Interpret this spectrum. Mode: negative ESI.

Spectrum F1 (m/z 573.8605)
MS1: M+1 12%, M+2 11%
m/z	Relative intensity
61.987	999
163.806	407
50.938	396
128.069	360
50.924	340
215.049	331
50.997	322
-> Reads as inorganic or metal-containing ion. (p = 0.65). RT 3.4 min. Energy setting: 30.

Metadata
Instrument: Thermo Q Exactive HF-X Orbitrap
Run type: pooled QC
Method: reversed phase C30, polarity switching
Sample: sample source: Plasma VLDL Fraction; material: Blood (plasma); chromatography: Reversed phase; Thermo Accucore C30 (150 x 2.1 mm, 2.6 µm); sec fraction: QC Pool
Dataset: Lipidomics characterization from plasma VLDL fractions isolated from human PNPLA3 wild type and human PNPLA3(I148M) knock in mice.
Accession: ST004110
